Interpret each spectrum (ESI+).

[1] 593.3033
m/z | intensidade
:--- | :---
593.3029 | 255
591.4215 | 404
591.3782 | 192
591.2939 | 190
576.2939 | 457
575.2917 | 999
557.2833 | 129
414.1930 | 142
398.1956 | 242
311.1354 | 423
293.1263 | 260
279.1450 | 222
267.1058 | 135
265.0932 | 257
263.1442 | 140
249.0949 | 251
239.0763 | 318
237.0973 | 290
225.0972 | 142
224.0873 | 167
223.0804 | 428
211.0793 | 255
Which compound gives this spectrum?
Mass differences fit H2O to 575.2917, 2 H2O to 557.2833. Candidate ion formulas, none certain: C31H45O11+ 0.33. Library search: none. RT 5.9 min.

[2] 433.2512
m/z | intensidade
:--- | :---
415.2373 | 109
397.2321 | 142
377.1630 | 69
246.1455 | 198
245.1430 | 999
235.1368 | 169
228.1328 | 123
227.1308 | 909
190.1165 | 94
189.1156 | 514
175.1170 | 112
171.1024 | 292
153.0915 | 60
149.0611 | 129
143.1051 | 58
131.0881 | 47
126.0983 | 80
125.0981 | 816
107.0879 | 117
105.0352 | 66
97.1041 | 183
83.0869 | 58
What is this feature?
Mass differences fit H2O to 415.2373, 2 H2O to 397.2321. Fragments with one fitting formula: 125.0981 C8H13O+, 83.0869 C6H11+. No formula scored well. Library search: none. RT 4.8 min.

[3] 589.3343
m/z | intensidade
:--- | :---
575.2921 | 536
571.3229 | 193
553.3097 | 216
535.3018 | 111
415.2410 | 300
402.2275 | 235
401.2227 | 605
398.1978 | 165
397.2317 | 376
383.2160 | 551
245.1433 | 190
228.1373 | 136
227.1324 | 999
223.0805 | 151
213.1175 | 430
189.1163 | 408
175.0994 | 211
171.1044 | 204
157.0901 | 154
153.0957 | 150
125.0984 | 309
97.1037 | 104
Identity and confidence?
Mass differences fit H2O to 571.3229, 2 H2O to 553.3097, 3 H2O to 535.3018. No formula scored well. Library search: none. RT 5.6 min.

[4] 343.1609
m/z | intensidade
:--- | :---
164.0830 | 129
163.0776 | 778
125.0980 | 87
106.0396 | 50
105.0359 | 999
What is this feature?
Ion formula probably C20H24ClN2O+. This scan alone may not settle the call. RT 4.9 min.
Assigned peaks: m/z 125.0980 C8H13O+

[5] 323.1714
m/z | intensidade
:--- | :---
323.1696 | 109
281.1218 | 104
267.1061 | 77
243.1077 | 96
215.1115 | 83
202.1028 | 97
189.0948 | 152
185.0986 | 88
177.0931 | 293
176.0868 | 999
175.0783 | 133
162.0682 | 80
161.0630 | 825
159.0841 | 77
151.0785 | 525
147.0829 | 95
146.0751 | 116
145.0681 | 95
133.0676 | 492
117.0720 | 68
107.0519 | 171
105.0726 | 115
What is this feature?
Candidate ion formulas, none certain: C18H27O3S+ 0.17. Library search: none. RT 5.9 min.

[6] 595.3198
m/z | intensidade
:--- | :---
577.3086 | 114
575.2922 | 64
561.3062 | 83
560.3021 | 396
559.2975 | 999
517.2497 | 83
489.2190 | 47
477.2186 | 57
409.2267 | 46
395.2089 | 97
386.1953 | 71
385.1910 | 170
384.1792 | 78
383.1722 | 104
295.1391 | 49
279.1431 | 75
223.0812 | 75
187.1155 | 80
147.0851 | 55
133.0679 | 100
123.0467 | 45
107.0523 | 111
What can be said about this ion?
Mass differences fit H2O to 577.3086, 2 H2O to 559.2975. No formula scored well. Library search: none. RT 6.5 min.

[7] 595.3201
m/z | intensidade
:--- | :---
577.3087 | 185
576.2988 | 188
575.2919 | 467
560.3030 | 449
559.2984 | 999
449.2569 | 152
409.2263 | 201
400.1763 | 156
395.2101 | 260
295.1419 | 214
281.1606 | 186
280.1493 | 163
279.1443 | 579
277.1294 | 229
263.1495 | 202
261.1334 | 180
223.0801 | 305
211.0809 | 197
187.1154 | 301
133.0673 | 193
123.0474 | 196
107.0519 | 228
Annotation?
Mass differences fit H2O to 577.3087, 2 H2O to 559.2984. Candidate ion formulas, none certain: C34H47N2O5S+ 0.17. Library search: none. RT 6.3 min.

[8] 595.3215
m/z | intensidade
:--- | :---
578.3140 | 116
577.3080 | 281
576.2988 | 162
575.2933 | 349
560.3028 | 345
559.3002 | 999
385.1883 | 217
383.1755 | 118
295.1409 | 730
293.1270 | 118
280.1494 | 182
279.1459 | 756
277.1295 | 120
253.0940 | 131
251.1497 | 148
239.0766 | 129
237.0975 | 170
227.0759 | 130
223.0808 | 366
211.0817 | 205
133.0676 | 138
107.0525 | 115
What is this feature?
Mass differences fit H2O to 577.3080, 2 H2O to 559.3002. No formula scored well. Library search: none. RT 6.7 min.

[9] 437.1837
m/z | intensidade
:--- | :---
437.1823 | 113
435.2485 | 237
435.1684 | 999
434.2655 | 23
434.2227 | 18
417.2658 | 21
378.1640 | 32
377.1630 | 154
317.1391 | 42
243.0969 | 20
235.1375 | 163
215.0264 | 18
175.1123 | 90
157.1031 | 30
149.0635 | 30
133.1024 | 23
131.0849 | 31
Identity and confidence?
Ion formula probably C20H30NaO9+. This scan alone may not settle the call. Much of the strong signal is not assigned to this ion. RT 4.8 min.

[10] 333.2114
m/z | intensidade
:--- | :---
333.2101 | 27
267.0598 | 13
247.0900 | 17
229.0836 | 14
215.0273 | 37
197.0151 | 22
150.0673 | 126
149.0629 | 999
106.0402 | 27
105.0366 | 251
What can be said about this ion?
Candidate ion formulas, none certain: C17H33O4S+ 0.40. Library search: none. RT 5.9 min.

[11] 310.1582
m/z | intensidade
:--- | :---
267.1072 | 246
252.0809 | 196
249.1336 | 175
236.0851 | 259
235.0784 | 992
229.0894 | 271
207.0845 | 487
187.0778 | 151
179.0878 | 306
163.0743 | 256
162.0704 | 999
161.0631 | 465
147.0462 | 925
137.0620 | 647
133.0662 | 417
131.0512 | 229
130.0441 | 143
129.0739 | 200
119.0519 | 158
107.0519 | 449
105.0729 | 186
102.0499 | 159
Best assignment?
Candidate ion formulas, none certain: C15H24N3O2S+ 0.22. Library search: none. RT 5.4 min.

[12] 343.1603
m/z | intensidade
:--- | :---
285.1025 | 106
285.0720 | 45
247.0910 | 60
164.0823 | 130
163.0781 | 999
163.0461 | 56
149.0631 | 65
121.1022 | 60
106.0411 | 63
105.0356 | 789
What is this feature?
Ion formula probably C20H24ClN2O+. This scan alone may not settle the call. RT 5.0 min.
Assigned peaks: m/z 121.1022 C9H13+ | m/z 247.0910 C15H16ClO+ (loss of C5H8N2) | m/z 285.1025 C18H18ClO+ (loss of C2H6N2)

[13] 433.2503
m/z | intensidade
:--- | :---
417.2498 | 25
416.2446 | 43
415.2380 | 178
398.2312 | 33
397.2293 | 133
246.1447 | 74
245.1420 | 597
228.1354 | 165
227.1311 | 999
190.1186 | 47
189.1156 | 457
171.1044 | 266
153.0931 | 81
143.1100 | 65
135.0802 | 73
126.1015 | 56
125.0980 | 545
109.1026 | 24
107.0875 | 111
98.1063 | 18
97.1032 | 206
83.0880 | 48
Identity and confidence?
Mass differences fit H2O to 415.2380, 2 H2O to 397.2293. Fragments with one fitting formula: 125.0980 C8H13O+, 107.0875 C8H11+, 97.1032 C7H13+. No formula scored well. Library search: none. RT 4.9 min.

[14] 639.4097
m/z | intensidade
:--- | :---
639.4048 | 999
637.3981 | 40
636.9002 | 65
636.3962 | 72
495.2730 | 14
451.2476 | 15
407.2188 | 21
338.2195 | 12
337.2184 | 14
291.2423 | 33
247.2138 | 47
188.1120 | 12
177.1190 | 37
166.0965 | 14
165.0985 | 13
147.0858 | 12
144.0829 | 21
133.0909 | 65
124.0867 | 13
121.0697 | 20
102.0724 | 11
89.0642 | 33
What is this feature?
Ion formula probably C33H60NaO10+. This scan alone may not settle the call. RT 7.0 min.

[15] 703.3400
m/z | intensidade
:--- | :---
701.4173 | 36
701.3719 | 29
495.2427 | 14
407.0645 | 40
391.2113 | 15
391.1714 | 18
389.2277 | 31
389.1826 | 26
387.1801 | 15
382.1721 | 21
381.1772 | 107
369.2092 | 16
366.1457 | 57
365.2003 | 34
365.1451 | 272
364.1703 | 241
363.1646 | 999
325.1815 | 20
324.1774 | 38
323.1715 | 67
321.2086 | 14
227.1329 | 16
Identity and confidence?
No formula scored well. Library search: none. RT 5.9 min.

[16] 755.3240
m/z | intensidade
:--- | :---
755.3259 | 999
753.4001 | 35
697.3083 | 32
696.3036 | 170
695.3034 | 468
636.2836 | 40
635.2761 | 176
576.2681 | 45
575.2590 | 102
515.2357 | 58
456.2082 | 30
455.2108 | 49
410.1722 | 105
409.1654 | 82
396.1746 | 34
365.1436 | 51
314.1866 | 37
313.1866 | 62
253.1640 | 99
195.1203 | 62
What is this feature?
Mass differences fit C2H4O2 to 695.3034, C6H12O6 to 575.2590. No formula scored well. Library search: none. RT 5.5 min.

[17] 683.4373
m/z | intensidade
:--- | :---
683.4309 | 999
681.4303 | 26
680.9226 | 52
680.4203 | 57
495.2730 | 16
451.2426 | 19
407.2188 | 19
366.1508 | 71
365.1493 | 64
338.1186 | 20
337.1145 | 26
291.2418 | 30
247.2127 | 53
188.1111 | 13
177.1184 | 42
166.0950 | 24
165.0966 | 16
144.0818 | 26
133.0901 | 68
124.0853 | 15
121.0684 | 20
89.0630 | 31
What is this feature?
Ion formula probably C35H64NaO11+. This scan alone may not settle the call. RT 6.9 min.

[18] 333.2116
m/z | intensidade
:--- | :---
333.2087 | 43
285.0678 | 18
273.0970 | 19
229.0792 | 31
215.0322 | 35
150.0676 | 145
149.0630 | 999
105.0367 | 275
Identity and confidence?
Candidate ion formulas, none certain: C17H33O4S+ 0.12. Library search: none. RT 5.9 min.

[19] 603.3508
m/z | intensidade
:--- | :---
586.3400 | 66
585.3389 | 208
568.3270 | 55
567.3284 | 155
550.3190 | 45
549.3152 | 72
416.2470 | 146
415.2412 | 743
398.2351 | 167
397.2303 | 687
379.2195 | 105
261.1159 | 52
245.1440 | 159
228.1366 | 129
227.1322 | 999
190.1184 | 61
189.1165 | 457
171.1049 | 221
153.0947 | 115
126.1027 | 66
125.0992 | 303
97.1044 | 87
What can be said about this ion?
Mass differences fit H2O to 585.3389, 2 H2O to 567.3284. No formula scored well. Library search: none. RT 5.8 min.

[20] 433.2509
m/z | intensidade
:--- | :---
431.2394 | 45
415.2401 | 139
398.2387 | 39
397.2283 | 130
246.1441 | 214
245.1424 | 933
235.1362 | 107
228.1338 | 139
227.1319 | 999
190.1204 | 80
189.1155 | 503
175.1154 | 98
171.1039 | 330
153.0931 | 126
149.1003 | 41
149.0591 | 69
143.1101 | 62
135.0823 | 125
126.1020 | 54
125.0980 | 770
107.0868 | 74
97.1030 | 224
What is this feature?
Mass differences fit H2O to 415.2401, 2 H2O to 397.2283. Fragments with one fitting formula: 125.0980 C8H13O+, 107.0868 C8H11+, 97.1030 C7H13+. No formula scored well. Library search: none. RT 4.8 min.

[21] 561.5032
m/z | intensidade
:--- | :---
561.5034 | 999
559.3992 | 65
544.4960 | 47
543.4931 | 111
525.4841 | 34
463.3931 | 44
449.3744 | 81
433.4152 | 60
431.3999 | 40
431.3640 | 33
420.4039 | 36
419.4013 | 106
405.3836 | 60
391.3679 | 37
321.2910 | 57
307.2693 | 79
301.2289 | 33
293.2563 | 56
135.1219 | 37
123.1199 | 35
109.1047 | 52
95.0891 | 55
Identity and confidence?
Mass differences fit H2O to 543.4931, 2 H2O to 525.4841. Candidate ion formulas, none certain: C35H65N2O3+ 0.37. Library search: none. RT 6.8 min.

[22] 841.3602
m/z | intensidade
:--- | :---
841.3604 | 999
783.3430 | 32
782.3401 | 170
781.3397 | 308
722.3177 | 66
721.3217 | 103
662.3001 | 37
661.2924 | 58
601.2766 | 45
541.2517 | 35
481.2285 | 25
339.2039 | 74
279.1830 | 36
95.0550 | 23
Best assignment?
Mass differences fit C2H4O2 to 781.3397, C6H12O6 to 661.2924. No formula scored well. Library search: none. RT 5.7 min.

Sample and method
Sample origin: Homo sapiens
MS platform: maXis
Preparation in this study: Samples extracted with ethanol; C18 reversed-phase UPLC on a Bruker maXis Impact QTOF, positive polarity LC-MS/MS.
Clinical group: healthy late preterm infant
Material: skin swab
Method: C18 RP-UPLC maXis Impact positive mode
